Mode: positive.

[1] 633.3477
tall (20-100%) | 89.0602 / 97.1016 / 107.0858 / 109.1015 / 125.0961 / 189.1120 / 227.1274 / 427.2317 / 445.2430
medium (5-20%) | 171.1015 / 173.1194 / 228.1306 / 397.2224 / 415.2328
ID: Ion formula probably C31H53O13+. Another ion of the same compound would help confirm this. Estimated probability 0.85. Retention time: 4.7 min.
Peaks:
  445.2430: C22H37O9+ (C9H16O4 lost)
  427.2317: C22H35O8+
  415.2328: C21H35O8+
  397.2224: C21H33O7+
  227.1274: C12H19O4+
  189.1120: C9H17O4+
  171.1015: C9H15O3+
  109.1015: C8H13+
  107.0858: C8H11+
  97.1016: C7H13+
  89.0602: C4H9O2+

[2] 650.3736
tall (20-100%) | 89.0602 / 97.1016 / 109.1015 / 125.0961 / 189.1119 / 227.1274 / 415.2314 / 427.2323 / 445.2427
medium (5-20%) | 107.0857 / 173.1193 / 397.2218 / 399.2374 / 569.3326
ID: Ion formula probably C31H56NO13+. Retention time: 4.7 min.
Peaks:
  569.3326: C30H49O10+ (CH7NO3 lost)
  445.2427: C22H37O9+
  427.2323: C22H35O8+
  415.2314: C21H35O8+
  399.2374: C21H35O7+
  397.2218: C21H33O7+
  227.1274: C12H19O4+
  189.1119: C9H17O4+
  173.1193: C12H15N+•
  109.1015: C8H13+
  107.0857: C8H11+
  97.1016: C7H13+
  89.0602: C4H9O2+

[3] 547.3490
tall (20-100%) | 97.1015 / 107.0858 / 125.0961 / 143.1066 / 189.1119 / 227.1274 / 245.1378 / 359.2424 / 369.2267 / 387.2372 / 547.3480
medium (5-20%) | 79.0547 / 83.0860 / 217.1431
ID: C28H51O10+; most likely C28H50O10 as [M+H]+. No structure assigned. Estimated probability 0.85. Retention time: 4.7 min.
Peaks:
  547.3480: precursor
  387.2372: C20H35O7+ (C8H16O3 lost)
  369.2267: C20H33O6+ (C8H18O4 lost)
  359.2424: C19H35O6+ (C9H16O4 lost)
  245.1378: C12H21O5+
  227.1274: C12H19O4+
  217.1431: C11H21O4+
  189.1119: C9H17O4+
  143.1066: C8H15O2+
  107.0858: C8H11+
  97.1015: C7H13+
  83.0860: C6H11+
  79.0547: C6H7+

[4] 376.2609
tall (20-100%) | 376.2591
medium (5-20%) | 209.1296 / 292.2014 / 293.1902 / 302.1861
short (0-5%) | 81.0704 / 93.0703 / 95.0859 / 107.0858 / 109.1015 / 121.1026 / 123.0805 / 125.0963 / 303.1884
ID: [M+H]+ of C21H33N3O3; best candidate, uncertain: CC(C)(C)C(=O)Nc1cc(NC(=O)C(C)(C)C)cc(NC(=O)C(C)(C)C)c1. This scan alone may not settle the call. Estimated probability 0.56. Retention time: 4.7 min.
Peaks:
  376.2591: precursor
  302.1861: C17H24N3O2+ (C4H10O lost)
  292.2014: C16H26N3O2+ (C5H8O lost)
  109.1015: C8H13+
  107.0858: C8H11+
  95.0859: C7H11+
  93.0703: C7H9+
  81.0704: C6H9+
Ranked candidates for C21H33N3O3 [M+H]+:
  CC(C)(C)C(=O)Nc1cc(NC(=O)C(C)(C)C)cc(NC(=O)C(C)(C)C)c1 56%
  N-[3,5-bis(2-methylbutanoylamino)phenyl]-2-methylbutanamide, CCC(C)C(=O)Nc1cc(NC(=O)C(C)CC)cc(NC(=O)C(C)CC)c1 3%
  none of these 41%

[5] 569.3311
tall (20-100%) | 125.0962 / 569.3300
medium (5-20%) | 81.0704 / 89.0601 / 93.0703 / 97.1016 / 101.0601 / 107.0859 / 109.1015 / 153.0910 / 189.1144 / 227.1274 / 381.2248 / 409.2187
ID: C28H50NaO10+; most likely C28H50O10 as [M+Na]+. No structure assigned. Another ion of the same compound would help confirm this. Estimated probability 0.82. Retention time: 4.7 min.
Peaks:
  569.3300: precursor
  409.2187: C20H34NaO7+ (C8H16O3 lost)
  381.2248: C19H34NaO6+ (C9H16O4 lost)
  227.1274: C12H19O4+
  153.0910: C9H13O2+
  109.1015: C8H13+
  107.0859: C8H11+
  101.0601: C5H9O2+
  97.1016: C7H13+
  93.0703: C7H9+
  89.0601: C4H9O2+
  81.0704: C6H9+

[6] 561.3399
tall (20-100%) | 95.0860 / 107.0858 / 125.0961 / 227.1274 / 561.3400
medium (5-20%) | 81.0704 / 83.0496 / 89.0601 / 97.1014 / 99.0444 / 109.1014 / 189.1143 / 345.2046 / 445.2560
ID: C30H50NaO8+; most likely C30H50O8 as [M+Na]+. No structure assigned. This scan alone may not settle the call. Estimated probability 0.75. Retention time: 4.7 min.
Peaks:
  561.3400: precursor
  445.2560: C24H38NaO6+ (C6H12O2 lost)
  345.2046: C19H30NaO4+
  227.1274: C12H19O4+
  109.1014: C8H13+
  107.0858: C8H11+
  99.0444: C5H7O2+
  97.1014: C7H13+
  95.0860: C7H11+
  83.0496: C5H7O+
  81.0704: C6H9+

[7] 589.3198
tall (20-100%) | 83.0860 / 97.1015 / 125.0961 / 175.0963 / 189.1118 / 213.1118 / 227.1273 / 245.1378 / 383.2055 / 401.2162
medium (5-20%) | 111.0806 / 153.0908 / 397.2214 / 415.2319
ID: Ion formula probably C29H49O12+. Retention time: 4.8 min.
Peaks:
  415.2319: C21H35O8+ (C8H14O4 lost)
  401.2162: C20H33O8+ (C9H16O4 lost)
  397.2214: C21H33O7+ (C8H16O5 lost)
  383.2055: C20H31O7+
  245.1378: C12H21O5+
  227.1273: C12H19O4+
  213.1118: C11H17O4+
  189.1118: C9H17O4+
  175.0963: C8H15O4+
  153.0908: C9H13O2+
  111.0806: C7H11O+
  97.1015: C7H13+
  83.0860: C6H11+

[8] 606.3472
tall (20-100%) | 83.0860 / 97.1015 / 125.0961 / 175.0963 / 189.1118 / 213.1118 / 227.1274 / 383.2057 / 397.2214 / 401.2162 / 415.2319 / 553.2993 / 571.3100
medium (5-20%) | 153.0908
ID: Ion formula probably C29H52NO12+. Retention time: 4.8 min.
Peaks:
  571.3100: C29H47O11+ (H2O + NH3 lost)
  553.2993: C29H45O10+ (2 H2O + NH3 lost)
  415.2319: C21H35O8+ (C8H17NO4 lost)
  401.2162: C20H33O8+
  397.2214: C21H33O7+
  383.2057: C20H31O7+
  227.1274: C12H19O4+
  213.1118: C11H17O4+
  189.1118: C9H17O4+
  175.0963: C8H15O4+
  153.0908: C9H13O2+
  97.1015: C7H13+
  83.0860: C6H11+

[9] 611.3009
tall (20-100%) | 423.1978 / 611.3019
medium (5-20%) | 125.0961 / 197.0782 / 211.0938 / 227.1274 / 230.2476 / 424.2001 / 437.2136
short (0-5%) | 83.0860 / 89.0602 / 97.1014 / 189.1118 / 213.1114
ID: Ion formula probably C29H48NaO12+. Retention time: 4.8 min.
Peaks:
  611.3019: precursor
  437.2136: C21H34NaO8+ (C8H14O4 lost)
  423.1978: C20H32NaO8+ (C9H16O4 lost)
  227.1274: C12H19O4+
  213.1114: C11H17O4+
  211.0938: C9H16NaO4+
  197.0782: C8H14NaO4+
  189.1118: C9H17O4+
  97.1014: C7H13+
  89.0602: C4H9O2+
  83.0860: C6H11+

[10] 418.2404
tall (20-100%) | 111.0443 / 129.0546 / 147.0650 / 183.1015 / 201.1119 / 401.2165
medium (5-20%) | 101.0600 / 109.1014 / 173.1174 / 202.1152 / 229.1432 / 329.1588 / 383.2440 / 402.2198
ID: By mass alone: 173.1174 C9H17O3+, 129.0546 C6H9O3+, 111.0443 C6H7O2+, 109.1014 C8H13+, 101.0600 C5H9O2+. Tentative formulas, best first: C18H37NNaO8+, score 0.39. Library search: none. Retention time: 4.8 min.

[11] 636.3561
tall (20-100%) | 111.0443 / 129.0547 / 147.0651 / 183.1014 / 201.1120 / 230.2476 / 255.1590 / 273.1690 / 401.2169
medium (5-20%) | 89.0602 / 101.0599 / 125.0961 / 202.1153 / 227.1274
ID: Ion formula probably C30H54NO13+. Estimated probability 0.56. Retention time: 4.8 min.
Peaks:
  401.2169: C20H33O8+
  273.1690: C14H25O5+
  255.1590: C14H23O4+
  230.2476: C14H32NO+
  227.1274: C12H19O4+
  201.1120: C10H17O4+
  183.1014: C10H15O3+
  147.0651: C6H11O4+
  129.0547: C6H9O3+
  111.0443: C6H7O2+
  101.0599: C5H9O2+
  89.0602: C4H9O2+

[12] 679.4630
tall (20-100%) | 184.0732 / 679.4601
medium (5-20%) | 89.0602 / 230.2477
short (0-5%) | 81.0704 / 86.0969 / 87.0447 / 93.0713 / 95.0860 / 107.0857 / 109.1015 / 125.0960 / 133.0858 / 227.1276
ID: By mass alone: 133.0858 C6H13O3+, 109.1015 C8H13+, 107.0857 C8H11+, 95.0860 C7H11+, 89.0602 C4H9O2+, 87.0447 C4H7O2+, 86.0969 C5H12N+, 81.0704 C6H9+. Possible markers: 133.0858 (polyethylene glycol unit), 89.0602 (polyethylene glycol unit). No confident formula. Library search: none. Retention time: 4.8 min.

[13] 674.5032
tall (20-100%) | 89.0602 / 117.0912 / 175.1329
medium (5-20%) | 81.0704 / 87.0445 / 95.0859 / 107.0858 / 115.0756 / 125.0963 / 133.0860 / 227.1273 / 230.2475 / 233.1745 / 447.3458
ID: [M+NH4]+ of C33H68O12; best candidate, uncertain: PPG (11), CC(O)COC(C)COC(C)COC(C)COC(C)COC(C)COC(C)COC(C)COC(C)COC(C)COC(C)CO. Likely class: Organooxygen compounds. This scan alone may not settle the call. Estimated probability 0.62. Retention time: 4.8 min.
Peaks:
  233.1745: C12H25O4+
  230.2475: C14H32NO+
  227.1273: C12H19O4+
  175.1329: C9H19O3+
  133.0860: C6H13O3+
  117.0912: C6H13O2+
  115.0756: C6H11O2+
  107.0858: C8H11+
  95.0859: C7H11+
  89.0602: C4H9O2+
  87.0445: C4H7O2+
  81.0704: C6H9+
Ranked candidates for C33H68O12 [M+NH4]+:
  PPG (11), CC(O)COC(C)COC(C)COC(C)COC(C)COC(C)COC(C)COC(C)COC(C)COC(C)COC(C)CO 62%
  none of these 38%

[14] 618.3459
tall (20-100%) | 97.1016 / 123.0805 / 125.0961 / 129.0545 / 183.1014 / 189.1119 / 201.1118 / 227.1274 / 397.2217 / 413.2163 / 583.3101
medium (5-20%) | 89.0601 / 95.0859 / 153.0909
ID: Ion formula probably C30H52NO12+. Another ion of the same compound would help confirm this. Estimated probability 0.52. Retention time: 4.8 min.
Peaks:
  583.3101: C30H47O11+ (H2O + NH3 lost)
  413.2163: C21H33O8+
  397.2217: C21H33O7+
  227.1274: C12H19O4+
  201.1118: C10H17O4+
  189.1119: C9H17O4+
  183.1014: C10H15O3+
  153.0909: C9H13O2+
  129.0545: C6H9O3+
  97.1016: C7H13+
  95.0859: C7H11+
  89.0601: C4H9O2+

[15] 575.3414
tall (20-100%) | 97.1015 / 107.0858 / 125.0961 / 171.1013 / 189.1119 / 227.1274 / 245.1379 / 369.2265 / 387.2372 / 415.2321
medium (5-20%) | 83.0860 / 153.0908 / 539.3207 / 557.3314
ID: Ion formula probably C29H51O11+. Retention time: 4.8 min.
Peaks:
  557.3314: C29H49O10+ (H2O lost)
  539.3207: C29H47O9+ (2 H2O lost)
  415.2321: C21H35O8+ (C8H16O3 lost)
  387.2372: C20H35O7+ (C9H16O4 lost)
  369.2265: C20H33O6+
  245.1379: C12H21O5+
  227.1274: C12H19O4+
  189.1119: C9H17O4+
  171.1013: C9H15O3+
  153.0908: C9H13O2+
  107.0858: C8H11+
  97.1015: C7H13+
  83.0860: C6H11+

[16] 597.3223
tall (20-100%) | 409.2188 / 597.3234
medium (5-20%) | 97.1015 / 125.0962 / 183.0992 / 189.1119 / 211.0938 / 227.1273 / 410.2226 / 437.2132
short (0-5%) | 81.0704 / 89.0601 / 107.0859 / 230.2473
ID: Ion formula probably C29H50NaO11+. Retention time: 4.8 min.
Peaks:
  597.3234: precursor
  437.2132: C21H34NaO8+ (C8H16O3 lost)
  409.2188: C20H34NaO7+ (C9H16O4 lost)
  227.1273: C12H19O4+
  211.0938: C9H16NaO4+
  189.1119: C9H17O4+
  183.0992: C8H16NaO3+
  107.0859: C8H11+
  97.1015: C7H13+
  89.0601: C4H9O2+
  81.0704: C6H9+

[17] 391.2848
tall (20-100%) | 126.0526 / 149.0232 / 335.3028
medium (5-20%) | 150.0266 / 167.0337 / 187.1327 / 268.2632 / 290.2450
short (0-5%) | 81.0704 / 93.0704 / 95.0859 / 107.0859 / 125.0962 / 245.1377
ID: C24H39O4+; most likely C24H38O4 as [M+H]+. No structure assigned. Likely class: Benzene and substituted derivatives. Estimated probability 0.90. Retention time: 4.8 min.
Peaks:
  187.1327: C10H19O3+
  167.0337: C8H7O4+
  149.0232: C8H5O3+

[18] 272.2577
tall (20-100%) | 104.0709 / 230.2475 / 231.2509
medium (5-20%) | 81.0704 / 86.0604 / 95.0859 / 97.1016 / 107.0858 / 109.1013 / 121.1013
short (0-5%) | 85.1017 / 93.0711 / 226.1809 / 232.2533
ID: Precursor loses C2H2O to 230.2475. By mass alone: 104.0709 C4H10NO2+, 97.1016 C7H13+, 86.0604 C4H8NO+. No confident formula. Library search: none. Retention time: 4.8 min.

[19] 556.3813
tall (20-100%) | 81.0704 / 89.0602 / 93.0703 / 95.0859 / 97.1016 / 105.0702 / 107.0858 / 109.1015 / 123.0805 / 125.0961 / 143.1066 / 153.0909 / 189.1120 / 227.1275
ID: Ion formula probably C30H54NO8+. Another ion of the same compound would help confirm this. Estimated probability 0.65. Retention time: 4.8 min.
Peaks:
  227.1275: C12H19O4+
  189.1120: C9H17O4+
  153.0909: C9H13O2+
  143.1066: C8H15O2+
  109.1015: C8H13+
  107.0858: C8H11+
  105.0702: C8H9+
  97.1016: C7H13+
  95.0859: C7H11+
  93.0703: C7H9+
  81.0704: C6H9+

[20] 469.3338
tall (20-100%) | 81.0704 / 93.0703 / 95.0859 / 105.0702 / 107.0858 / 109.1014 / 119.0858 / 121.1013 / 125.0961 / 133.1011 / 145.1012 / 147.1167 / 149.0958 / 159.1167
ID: Tentative formulas, best first: C27H49O4S+, score 0.88. If C27H49O4S+: fragments: 159.1167 C12H15+, 149.0958 C10H13O+, 147.1167 C11H15+, 145.1012 C11H13+, 133.1011 C10H13+, 121.1013 C9H13+, 119.0858 C9H11+, 109.1014 C8H13+, 107.0858 C8H11+, 105.0702 C8H9+, 95.0859 C7H11+, 93.0703 C7H9+, 81.0704 C6H9+. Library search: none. Retention time: 4.8 min.

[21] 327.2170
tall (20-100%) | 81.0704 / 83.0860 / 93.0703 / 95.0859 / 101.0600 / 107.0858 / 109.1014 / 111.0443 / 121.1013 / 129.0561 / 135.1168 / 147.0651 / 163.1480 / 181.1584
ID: Precursor loses C6H10O4 to 181.1584. By mass alone: 163.1480 C12H19+, 135.1168 C10H15+, 121.1013 C9H13+, 111.0443 C6H7O2+, 109.1014 C8H13+, 107.0858 C8H11+, 101.0600 C5H9O2+, 95.0859 C7H11+, 93.0703 C7H9+, 83.0860 C6H11+, 81.0704 C6H9+. No confident formula. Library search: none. Retention time: 4.9 min.

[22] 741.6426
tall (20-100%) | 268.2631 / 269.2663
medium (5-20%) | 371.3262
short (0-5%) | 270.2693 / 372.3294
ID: Ion formula probably C42H85N4O6+. Estimated probability 0.81. Retention time: 4.9 min.
Peaks:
  371.3262: C21H43N2O3+
  268.2631: C17H34NO+
Ranked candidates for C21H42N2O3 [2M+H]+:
  Myristamidopropyl betaine, CCCCCCCCCCCCCC(=O)NCCC[N+](C)(C)CC(=O)[O-] 30%
  none of these 70%

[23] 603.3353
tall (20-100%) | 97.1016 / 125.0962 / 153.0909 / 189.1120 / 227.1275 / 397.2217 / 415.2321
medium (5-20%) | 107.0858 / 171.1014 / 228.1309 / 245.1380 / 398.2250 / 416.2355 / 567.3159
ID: Ion formula probably C30H51O12+. Retention time: 4.9 min.
Peaks:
  567.3159: C30H47O10+ (2 H2O lost)
  415.2321: C21H35O8+ (C9H16O4 lost)
  397.2217: C21H33O7+
  245.1380: C12H21O5+
  227.1275: C12H19O4+
  189.1120: C9H17O4+
  171.1014: C9H15O3+
  153.0909: C9H13O2+
  107.0858: C8H11+
  97.1016: C7H13+

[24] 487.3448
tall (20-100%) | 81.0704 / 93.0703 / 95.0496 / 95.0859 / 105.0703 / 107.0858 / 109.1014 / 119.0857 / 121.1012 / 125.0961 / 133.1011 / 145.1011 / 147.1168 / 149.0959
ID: Tentative formulas, best first: C27H51O5S+, score 0.59. Top candidate: [M+H]+ of C27H50O5S. If C27H51O5S+: assigned ions: 149.0959 C10H13O+, 147.1168 C11H15+, 145.1011 C11H13+, 133.1011 C10H13+, 121.1012 C9H13+, 119.0857 C9H11+, 109.1014 C8H13+, 107.0858 C8H11+, 105.0703 C8H9+, 95.0859 C7H11+, 95.0496 C6H7O+, 93.0703 C7H9+, 81.0704 C6H9+. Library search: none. Retention time: 4.9 min.

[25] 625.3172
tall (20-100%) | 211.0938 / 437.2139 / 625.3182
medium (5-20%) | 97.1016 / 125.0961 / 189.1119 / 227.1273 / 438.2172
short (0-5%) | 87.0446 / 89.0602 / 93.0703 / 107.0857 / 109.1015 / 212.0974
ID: Ion formula probably C30H50NaO12+. Retention time: 4.9 min.
Peaks:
  625.3182: precursor
  437.2139: C21H34NaO8+ (C9H16O4 lost)
  227.1273: C12H19O4+
  211.0938: C9H16NaO4+
  189.1119: C9H17O4+
  109.1015: C8H13+
  107.0857: C8H11+
  97.1016: C7H13+
  93.0703: C7H9+
  89.0602: C4H9O2+
  87.0446: C4H7O2+

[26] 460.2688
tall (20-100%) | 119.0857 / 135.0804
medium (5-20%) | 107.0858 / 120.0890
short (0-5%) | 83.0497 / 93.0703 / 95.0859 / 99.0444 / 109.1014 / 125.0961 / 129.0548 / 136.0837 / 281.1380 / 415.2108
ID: Ion formula probably C26H38NO6+. This scan alone may not settle the call. Estimated probability 0.73. Retention time: 4.9 min.
Peaks:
  415.2108: C24H31O6+ (C2H7N lost)
  135.0804: C9H11O+
  119.0857: C9H11+
  107.0858: C8H11+

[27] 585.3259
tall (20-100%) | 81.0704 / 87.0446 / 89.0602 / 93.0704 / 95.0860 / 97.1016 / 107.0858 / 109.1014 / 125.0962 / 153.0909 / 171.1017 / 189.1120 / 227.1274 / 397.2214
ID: Ion formula probably C30H49O11+. Retention time: 4.9 min.
Peaks:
  397.2214: C21H33O7+ (C9H16O4 lost)
  227.1274: C12H19O4+
  189.1120: C9H17O4+
  171.1017: C9H15O3+
  153.0909: C9H13O2+
  109.1014: C8H13+
  107.0858: C8H11+
  97.1016: C7H13+
  95.0860: C7H11+
  93.0704: C7H9+
  89.0602: C4H9O2+
  87.0446: C4H7O2+
  81.0704: C6H9+

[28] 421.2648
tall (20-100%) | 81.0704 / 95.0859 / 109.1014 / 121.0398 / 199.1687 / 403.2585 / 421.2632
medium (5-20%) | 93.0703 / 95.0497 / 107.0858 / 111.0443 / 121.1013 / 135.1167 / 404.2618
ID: By mass alone: 135.1167 C10H15+, 121.1013 C9H13+, 111.0443 C6H7O2+, 109.1014 C8H13+, 107.0858 C8H11+, 95.0859 C7H11+, 95.0497 C6H7O+, 93.0703 C7H9+, 81.0704 C6H9+. No confident formula. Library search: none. Retention time: 4.9 min.

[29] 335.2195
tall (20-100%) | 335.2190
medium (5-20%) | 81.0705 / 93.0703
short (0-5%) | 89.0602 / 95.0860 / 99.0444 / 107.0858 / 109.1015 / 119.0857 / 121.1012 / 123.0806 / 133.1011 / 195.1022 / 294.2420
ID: A weak lead: FA 18:2;O2, C18H32O4, [M+Na]+. Estimated probability 0.53. Retention time: 4.9 min.
Peaks:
  335.2190: precursor
  195.1022: C11H15O3+ (C7H17NaO lost)
  133.1011: C10H13+
  121.1012: C9H13+
  119.0857: C9H11+
  109.1015: C8H13+
  107.0858: C8H11+
  99.0444: C5H7O2+
  95.0860: C7H11+
  93.0703: C7H9+
  81.0705: C6H9+

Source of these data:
Source given for the study: environmental samples
Acquired on: Q-Exactive
Preparation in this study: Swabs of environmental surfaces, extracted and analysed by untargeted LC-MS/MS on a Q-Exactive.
Setting: human habitat
Material: environmental swab
Dataset: MS Human Habitat Group 2
